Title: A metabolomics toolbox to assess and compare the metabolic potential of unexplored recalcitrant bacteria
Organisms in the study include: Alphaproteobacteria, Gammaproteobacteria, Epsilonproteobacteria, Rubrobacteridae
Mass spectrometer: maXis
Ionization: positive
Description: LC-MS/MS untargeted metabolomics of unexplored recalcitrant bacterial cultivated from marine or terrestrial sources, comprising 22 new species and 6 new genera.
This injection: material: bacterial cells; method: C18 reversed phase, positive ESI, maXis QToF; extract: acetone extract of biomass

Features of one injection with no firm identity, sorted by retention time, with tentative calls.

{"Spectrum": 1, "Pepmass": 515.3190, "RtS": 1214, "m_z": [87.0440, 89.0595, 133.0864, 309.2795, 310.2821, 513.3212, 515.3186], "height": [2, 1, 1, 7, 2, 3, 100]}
By mass alone: 133.0864 C6H13O3+, 89.0595 C4H9O2+, 87.0440 C4H7O2+. Often a marker: 133.0864 (polyethylene glycol unit), 89.0595 (polyethylene glycol unit); isomers are possible. Formula: undetermined. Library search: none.

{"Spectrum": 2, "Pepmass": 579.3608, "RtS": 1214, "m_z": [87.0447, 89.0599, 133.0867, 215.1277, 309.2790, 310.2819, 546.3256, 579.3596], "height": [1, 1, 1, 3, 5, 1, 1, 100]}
By mass alone: 133.0867 C6H13O3+, 89.0599 C4H9O2+, 87.0447 C4H7O2+. Formula: undetermined. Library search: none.

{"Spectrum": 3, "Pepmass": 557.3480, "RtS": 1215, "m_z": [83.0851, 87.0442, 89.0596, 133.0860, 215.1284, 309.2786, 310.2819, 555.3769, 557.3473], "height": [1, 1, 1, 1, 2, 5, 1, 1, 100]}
Formula candidates: C33H49O7+, score 0.59. If right, neutral C33H48O7, [M+H]+. Under C33H49O7+: fragments: 309.2786 C20H37O2+, 215.1284 C11H19O4+, 87.0442 C4H7O2+, 83.0851 C6H11+. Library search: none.

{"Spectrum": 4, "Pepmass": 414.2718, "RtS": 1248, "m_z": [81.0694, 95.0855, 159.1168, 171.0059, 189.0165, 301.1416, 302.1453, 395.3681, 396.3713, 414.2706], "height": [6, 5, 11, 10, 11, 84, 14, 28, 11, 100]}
Ion formula probably C24H38NaO4+. What was isolated is the M+1 isotope of that ion. Estimated probability 0.59.

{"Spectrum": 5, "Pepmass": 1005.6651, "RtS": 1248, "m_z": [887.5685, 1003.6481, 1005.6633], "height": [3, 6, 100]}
Ion formula probably C60H93O12+. This scan alone may not settle the call.

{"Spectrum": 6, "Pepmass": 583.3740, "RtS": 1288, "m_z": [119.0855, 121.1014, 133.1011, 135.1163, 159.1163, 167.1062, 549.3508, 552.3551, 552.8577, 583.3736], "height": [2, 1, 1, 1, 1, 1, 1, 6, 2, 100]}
By mass alone: 159.1163 C12H15+, 135.1163 C10H15+, 133.1011 C10H13+, 121.1014 C9H13+, 119.0855 C9H11+. Formula: undetermined. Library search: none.

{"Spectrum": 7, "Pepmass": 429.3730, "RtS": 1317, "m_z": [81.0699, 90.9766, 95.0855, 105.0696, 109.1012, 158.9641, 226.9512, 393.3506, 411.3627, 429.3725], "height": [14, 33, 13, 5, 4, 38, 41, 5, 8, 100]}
Ion formula probably C29H49O2+.

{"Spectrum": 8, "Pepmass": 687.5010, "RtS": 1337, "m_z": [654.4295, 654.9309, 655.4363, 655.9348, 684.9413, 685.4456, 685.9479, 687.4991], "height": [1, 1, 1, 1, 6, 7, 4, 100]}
Likely inorganic or metal-containing ion. Estimated probability 0.80.
